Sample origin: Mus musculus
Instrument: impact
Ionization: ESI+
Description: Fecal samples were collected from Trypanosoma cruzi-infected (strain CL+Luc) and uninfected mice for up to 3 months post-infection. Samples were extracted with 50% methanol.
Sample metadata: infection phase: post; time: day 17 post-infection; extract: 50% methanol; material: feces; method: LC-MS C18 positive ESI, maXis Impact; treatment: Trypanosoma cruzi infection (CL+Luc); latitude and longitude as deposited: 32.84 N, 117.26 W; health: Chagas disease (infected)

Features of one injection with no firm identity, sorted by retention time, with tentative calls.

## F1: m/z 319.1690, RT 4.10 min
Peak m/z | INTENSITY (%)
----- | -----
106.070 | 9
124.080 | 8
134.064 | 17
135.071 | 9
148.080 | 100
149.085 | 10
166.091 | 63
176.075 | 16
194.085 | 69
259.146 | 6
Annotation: Composition C17H23N2O4+; not identified further. A better scan would help confirm this. Some main peaks are unassigned, so the spectrum may be mixed.

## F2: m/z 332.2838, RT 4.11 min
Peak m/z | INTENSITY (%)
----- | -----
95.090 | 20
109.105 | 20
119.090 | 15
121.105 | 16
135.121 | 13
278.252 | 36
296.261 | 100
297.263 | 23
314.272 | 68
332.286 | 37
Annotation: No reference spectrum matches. Tentative formulas, best first: C18H38NO4+ (44% of fragment height). If right, neutral C18H37NO4, [M+H]+. Under C18H38NO4+: peaks explained: 314.272 C18H36NO3+, 296.261 C18H34NO2+, 278.252 C18H32NO+. Mass differences fit H2O to 314.272, 2 H2O to 296.261, 3 H2O to 278.252.

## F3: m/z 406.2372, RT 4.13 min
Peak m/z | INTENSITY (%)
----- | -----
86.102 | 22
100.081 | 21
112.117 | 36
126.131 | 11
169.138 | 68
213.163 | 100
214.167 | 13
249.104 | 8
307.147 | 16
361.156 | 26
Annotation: Ion formula probably C21H32N3O5+. A better scan would help confirm this. Some main peaks are unassigned, so the spectrum may be mixed.

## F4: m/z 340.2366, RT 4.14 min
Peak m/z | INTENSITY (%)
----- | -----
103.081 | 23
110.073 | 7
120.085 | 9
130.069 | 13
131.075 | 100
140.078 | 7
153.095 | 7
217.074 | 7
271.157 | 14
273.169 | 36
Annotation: Ion formula probably C15H34NO7+. Another ion of the same compound would help confirm this. Confidence 0.72.

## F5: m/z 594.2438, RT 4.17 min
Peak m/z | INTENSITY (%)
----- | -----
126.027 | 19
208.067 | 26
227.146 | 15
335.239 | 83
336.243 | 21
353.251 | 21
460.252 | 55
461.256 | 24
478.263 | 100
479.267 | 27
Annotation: Likely formula C26H43NO10S2 ([M+H]+, ion C26H44NO10S2+). Class: Steroids and steroid derivatives. Confidence 0.85.
Assigned peaks: m/z 208.067 C7H14NO4S+ | m/z 335.239 C24H31O+
Structure candidates for C26H43NO10S2 [M+H]+, most likely first: 0.04 CC(CCC(=O)NCCS(=O)(=O)O)C1CCC2C3C(=O)CC4CC(OS(=O)(=O)O)CCC4(C)C3CC(O)C12C (in silico) | 0.03 CC(CCC(=O)NCCS(=O)(=O)O)C1CCC2C3C(OS(=O)(=O)O)CC4CC(=O)CCC4(C)C3CC(O)C12C (in silico) | 0.03 CC(CCC(=O)NCCS(=O)(=O)O)C1CCC2C3C(O)CC4CC(=O)CCC4(C)C3CC(OS(=O)(=O)O)C12C (in silico) | 0.90 not listed

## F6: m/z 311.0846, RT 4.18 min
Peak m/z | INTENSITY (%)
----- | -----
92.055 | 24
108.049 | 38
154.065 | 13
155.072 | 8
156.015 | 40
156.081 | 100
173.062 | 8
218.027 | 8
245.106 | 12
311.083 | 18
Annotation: Likely Sulfadimethoxine, COc1cc(NS(=O)(=O)c2ccc(N)cc2)nc(OC)n1 (C12H14N4O4S, [M+H]+). Class: Benzene and substituted derivatives. Confidence 0.79.
Assigned peaks: m/z 92.055 C3H10NS+ | m/z 108.049 C3H10NOS+ | m/z 155.072 C8H11O3+ (loss of C4H4N4OS) | m/z 156.081 C11H10N+ (loss of CH5N3O4S) | m/z 245.106 C12H13N4O2+ (loss of H2O2S) | m/z 311.083 C12H15N4O4S+ precursor
Structure candidates for C12H14N4O4S [M+H]+, most likely first: 0.79 Sulfadimethoxine, COc1cc(NS(=O)(=O)c2ccc(N)cc2)nc(OC)n1 | 0.09 sulphamoprine, COc1cc(OC)nc(NS(=O)(=O)c2ccc(N)cc2)n1 | 0.05 Sulfadoxine, COc1ncnc(NS(=O)(=O)c2ccc(N)cc2)c1OC | 0.07 not listed

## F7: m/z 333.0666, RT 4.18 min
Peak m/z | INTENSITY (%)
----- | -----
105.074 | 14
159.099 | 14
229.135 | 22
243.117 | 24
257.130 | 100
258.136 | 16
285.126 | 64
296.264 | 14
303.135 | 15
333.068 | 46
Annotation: Ion formula probably C12H14N4NaO4S+. A better scan would help confirm this. Some main peaks are unassigned, so the spectrum may be mixed.

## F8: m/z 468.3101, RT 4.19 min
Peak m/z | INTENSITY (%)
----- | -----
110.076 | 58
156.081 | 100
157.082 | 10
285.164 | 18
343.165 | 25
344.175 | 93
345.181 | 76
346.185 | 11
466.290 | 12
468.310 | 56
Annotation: Ion formula probably C24H42N3O6+. A better scan would help confirm this. Some main peaks are unassigned, so the spectrum may be mixed.

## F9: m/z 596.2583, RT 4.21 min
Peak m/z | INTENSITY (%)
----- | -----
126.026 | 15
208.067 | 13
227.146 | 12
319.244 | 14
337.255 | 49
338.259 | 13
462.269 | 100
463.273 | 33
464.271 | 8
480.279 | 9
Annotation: Tentatively 3-Sulfocholyltaurine, CC(CCC(=O)NCCS(=O)(=O)O)C1CCC2C3C(O)CC4CC(OS(=O)(=O)O)CCC4(C)C3CC(O)C12C or a related isomer (C26H45NO10S2, [M+H]+). Class: Steroids and steroid derivatives. Confidence 0.53.
Structure candidates for C26H45NO10S2 [M+H]+, most likely first: 0.40 3-Sulfocholyltaurine, CC(CCC(=O)NCCS(=O)(=O)O)C1CCC2C3C(O)CC4CC(OS(=O)(=O)O)CCC4(C)C3CC(O)C12C | 0.13 CC(CCC(=O)NCCS(=O)(=O)O)C1CCC2C3C(OS(=O)(=O)O)CC4CC(O)CCC4(C)C3CC(O)C12C | 0.06 CC(CCC(=O)NCCS(=O)(=O)O)C1CCC2C3C(OS(=O)(=O)O)C(O)C4CC(O)CCC4(C)C3CCC12C | 0.41 not listed

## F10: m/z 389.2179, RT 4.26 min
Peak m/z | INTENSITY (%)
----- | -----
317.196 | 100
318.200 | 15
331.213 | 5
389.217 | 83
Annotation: [M+Na]+ of C17H34O8; best candidate, uncertain: CCCCOCCOCCOCCOCCOCCOCCC(=O)O. A better scan would help confirm this. Confidence 0.64.
Structure candidates for C17H34O8 [M+Na]+, most likely first: 0.64 CCCCOCCOCCOCCOCCOCCOCCC(=O)O | 0.36 not listed

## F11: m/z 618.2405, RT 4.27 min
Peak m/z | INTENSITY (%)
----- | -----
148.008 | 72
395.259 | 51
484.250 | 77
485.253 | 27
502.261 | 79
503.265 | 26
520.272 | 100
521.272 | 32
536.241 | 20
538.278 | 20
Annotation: Tentatively 3-Sulfocholyltaurine, CC(CCC(=O)NCCS(=O)(=O)O)C1CCC2C3C(O)CC4CC(OS(=O)(=O)O)CCC4(C)C3CC(O)C12C or a related isomer (C26H45NO10S2, [M+Na]+). Class: Steroids and steroid derivatives. Confidence 0.51.
Assigned peaks: m/z 148.008 C4H6NO3S+ | m/z 520.272 C26H43NNaO6S+ (loss of H2O4S)
Structure candidates for C26H45NO10S2 [M+Na]+, most likely first: 0.13 3-Sulfocholyltaurine, CC(CCC(=O)NCCS(=O)(=O)O)C1CCC2C3C(O)CC4CC(OS(=O)(=O)O)CCC4(C)C3CC(O)C12C | 0.09 CC(CCC(=O)NCCS(=O)(=O)O)C1CCC2C3C(OS(=O)(=O)O)CC4CC(O)CCC4(C)C3CC(O)C12C | 0.07 CC(CCC(=O)NCCS(=O)(=O)O)C1CCC2C3C(OS(=O)(=O)O)C(O)C4CC(O)CCC4(C)C3CCC12C | 0.71 not listed

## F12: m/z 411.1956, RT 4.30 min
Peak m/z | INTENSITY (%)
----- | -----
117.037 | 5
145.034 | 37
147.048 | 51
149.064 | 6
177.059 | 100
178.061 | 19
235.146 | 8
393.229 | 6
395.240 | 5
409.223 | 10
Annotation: Composition C23H27N2O5+; not identified further. A better scan would help confirm this.

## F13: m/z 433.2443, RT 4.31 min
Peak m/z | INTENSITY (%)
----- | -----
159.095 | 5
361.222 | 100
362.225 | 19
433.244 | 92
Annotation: Likely formula C19H38O9 ([M+Na]+, ion C19H38NaO9+). Class: Carboxylic acids and derivatives. Confidence 0.72.
Structure candidates for C19H38O9 [M+Na]+, most likely first: 0.23 CCCCOCCOCCOCCOCCOCCOCCOCCC(=O)O | 0.77 not listed

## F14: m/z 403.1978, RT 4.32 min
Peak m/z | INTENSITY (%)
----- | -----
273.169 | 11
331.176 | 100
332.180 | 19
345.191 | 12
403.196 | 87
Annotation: Likely formula C17H32O9 ([M+Na]+, ion C17H32NaO9+). Class: Carboxylic acids and derivatives. Confidence 0.82.
Structure candidates for C17H32O9 [M+Na]+, most likely first: 0.21 C=CCOCCOCCOCCOCCOCCOCCOCC(=O)O | 0.13 C=COCCOCCOCCOCCOCCOCCOCCC(=O)O | 0.04 C=CC(=O)OCCOCCOCCOCCOCCOCCOCCO | 0.62 not listed

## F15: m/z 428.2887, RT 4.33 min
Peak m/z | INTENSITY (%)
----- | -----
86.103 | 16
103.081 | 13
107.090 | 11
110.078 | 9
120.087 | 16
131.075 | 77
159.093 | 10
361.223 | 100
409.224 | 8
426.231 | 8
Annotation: Ion formula probably C19H42NO9+. Another ion of the same compound would help confirm this. Confidence 0.84.
Assigned peaks: m/z 361.223 C18H33O7+ (loss of CH9NO2)

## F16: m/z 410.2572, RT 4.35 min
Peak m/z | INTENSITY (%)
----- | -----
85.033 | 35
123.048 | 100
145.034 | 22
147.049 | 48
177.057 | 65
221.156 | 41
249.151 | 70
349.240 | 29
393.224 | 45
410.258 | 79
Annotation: Ion formula probably C22H36NO6+.

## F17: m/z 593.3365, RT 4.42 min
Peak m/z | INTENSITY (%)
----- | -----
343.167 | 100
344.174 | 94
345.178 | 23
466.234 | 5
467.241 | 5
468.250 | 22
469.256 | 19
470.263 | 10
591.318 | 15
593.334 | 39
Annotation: Likely formula C33H44N4O6 ([M+H]+, ion C33H45N4O6+). Class: Tetrapyrroles and derivatives. Confidence 0.88.
Assigned peaks: m/z 343.167 C19H23N2O4+ | m/z 466.234 C26H32N3O5+ (loss of C7H13NO) | m/z 467.241 C28H35O6+ (loss of C5H10N4) | m/z 468.250 C26H34N3O5+ (loss of C7H11NO) | m/z 470.263 C26H36N3O5+ (loss of C7H9NO) | m/z 593.334 C33H45N4O6+ precursor
Structure candidates for C33H44N4O6 [M+H]+, most likely first: 0.12 CCC1=C(C)C(=O)NC1CC1=NC(=Cc2[nH]c(CC3NC(=O)C(CC)C3C)c(C)c2CCC(=O)O)C(CCC(=O)O)=C1C (in silico) | 0.04 CCC=C(C)C(Cc1[nH]c(C=C2N=C(CC3NC(=O)C(C)=C3CC)C(C)=C2CCC(=O)O)c(CCC(=O)O)c1C)NC=O | 0.84 not listed

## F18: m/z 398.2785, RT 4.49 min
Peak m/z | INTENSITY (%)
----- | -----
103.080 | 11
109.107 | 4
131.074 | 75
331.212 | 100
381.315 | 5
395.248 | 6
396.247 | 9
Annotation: Ion formula probably C18H40NO8+. Another ion of the same compound would help confirm this. Confidence 0.83.
Assigned peaks: m/z 331.212 C17H31O6+ (loss of CH9NO2)

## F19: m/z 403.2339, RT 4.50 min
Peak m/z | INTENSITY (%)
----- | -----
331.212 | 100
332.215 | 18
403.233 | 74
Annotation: Likely formula C18H36O8 ([M+Na]+, ion C18H36NaO8+). Confidence 0.85.
Structure candidates for C18H36O8 [M+Na]+, most likely first: 0.30 CC(O)COC(C)COC(C)COC(C)COC(C)COCCC(=O)O | 0.12 CCC(C)COCCOCCOCCOCCOCCOCCC(=O)O | 0.03 CC(O)COC(C)COC(C)COC(C)COC(C)COC(C)C(=O)O (in silico) | 0.55 not listed

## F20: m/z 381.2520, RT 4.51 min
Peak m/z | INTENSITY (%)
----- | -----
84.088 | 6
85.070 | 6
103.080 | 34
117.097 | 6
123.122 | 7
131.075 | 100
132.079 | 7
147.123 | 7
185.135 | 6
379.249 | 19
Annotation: Ion formula probably C18H37O8+. Another ion of the same compound would help confirm this. Some main peaks are unassigned, so the spectrum may be mixed.

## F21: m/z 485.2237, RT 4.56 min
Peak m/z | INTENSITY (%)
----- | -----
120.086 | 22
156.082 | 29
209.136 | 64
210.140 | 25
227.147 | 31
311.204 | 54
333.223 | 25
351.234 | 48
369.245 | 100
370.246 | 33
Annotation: Composition C24H37O8S+; not identified further. Class: Steroids and steroid derivatives. A better scan would help confirm this. Confidence 0.95.
Assigned peaks: m/z 227.147 C13H23OS+ | m/z 351.234 C21H35O2S+ (loss of C3H2O6) | m/z 369.245 C21H37O3S+ (loss of C3O5)

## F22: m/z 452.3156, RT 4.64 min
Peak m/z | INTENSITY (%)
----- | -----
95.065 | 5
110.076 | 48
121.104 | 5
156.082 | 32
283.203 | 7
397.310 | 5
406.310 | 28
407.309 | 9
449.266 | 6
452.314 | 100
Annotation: Ion formula probably C24H42N3O5+. Confidence 0.53.
Assigned peaks: m/z 156.082 C11H10N+ | m/z 283.203 C15H27N2O3+ (loss of C9H15NO2) | m/z 397.310 C22H41N2O4+ (loss of C2HNO) | m/z 406.310 C23H40N3O3+ (loss of CH2O2) | m/z 452.314 C24H42N3O5+ precursor
Structure candidates for C24H41N3O5 [M+H]+, most likely first: 0.11 O=C(O)CCCCCCCCCCCCCCCCC(=O)NC(Cc1cnc[nH]1)C(=O)O (in silico) | 0.89 not listed

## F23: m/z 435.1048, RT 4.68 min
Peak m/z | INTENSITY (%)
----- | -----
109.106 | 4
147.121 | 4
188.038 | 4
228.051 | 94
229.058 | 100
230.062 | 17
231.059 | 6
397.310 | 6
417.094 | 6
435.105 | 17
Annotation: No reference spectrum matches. Tentative formulas, best first: C23H19N2O5S+ (71% of fragment height).

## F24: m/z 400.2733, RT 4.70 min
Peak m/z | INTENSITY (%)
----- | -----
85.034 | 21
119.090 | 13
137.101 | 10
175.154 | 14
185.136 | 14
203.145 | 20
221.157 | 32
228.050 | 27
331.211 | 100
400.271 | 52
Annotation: Composition C21H38NO6+; not identified further.

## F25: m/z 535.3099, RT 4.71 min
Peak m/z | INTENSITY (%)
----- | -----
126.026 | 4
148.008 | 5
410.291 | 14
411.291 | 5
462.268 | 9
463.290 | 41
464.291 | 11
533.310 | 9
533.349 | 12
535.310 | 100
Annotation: Likely formula C25H46N2O8S ([M+H]+, ion C25H47N2O8S+). A better scan would help confirm this. Confidence 0.71.
Assigned peaks: m/z 148.008 C4H6NO3S+ | m/z 410.291 C23H40NO5+ (loss of C2H7NO3S) | m/z 463.290 C22H43N2O6S+ (loss of C3H4O2) | m/z 535.310 C25H47N2O8S+ precursor
Structure candidates for C25H46N2O8S [M+H]+, most likely first: 0.14 C[N+](C)(C)CC(CC(=O)[O-])OC(=O)CCCCCCCC=CCCCCCC(=O)NCCS(=O)(=O)O (in silico) | 0.86 not listed

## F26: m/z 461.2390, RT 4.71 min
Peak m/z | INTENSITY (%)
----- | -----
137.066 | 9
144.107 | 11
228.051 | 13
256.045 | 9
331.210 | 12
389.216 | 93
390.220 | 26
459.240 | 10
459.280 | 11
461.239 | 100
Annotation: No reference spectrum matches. Formula: undetermined.

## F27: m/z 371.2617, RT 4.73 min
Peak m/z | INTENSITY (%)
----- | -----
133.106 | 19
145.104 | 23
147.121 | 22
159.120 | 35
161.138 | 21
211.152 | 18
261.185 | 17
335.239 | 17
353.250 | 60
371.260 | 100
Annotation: Composition C24H35O3+; not identified further.

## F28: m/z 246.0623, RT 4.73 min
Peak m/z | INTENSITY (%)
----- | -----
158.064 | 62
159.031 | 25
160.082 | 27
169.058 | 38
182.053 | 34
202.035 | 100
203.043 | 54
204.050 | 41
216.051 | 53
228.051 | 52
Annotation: Ion formula probably C13H12NO2S+. A better scan would help confirm this. Confidence 0.75.
Assigned peaks: m/z 202.035 C11H8NOS+ (loss of C2H4O) | m/z 204.050 C11H10NOS+ (loss of C2H2O) | m/z 216.051 C12H10NOS+ (loss of CH2O) | m/z 228.051 C13H10NOS+ (loss of H2O)

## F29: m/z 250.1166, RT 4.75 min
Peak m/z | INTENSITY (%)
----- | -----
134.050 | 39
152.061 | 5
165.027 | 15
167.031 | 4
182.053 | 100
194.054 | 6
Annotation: Ion formula probably C11H16N5S+. A better scan would help confirm this. Some main peaks are unassigned, so the spectrum may be mixed.

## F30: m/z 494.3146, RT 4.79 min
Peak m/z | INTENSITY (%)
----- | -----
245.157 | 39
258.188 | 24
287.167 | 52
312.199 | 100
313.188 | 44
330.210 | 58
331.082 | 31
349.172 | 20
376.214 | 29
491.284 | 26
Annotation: Ion formula probably C27H44NO7+. The call may need more than this one scan.
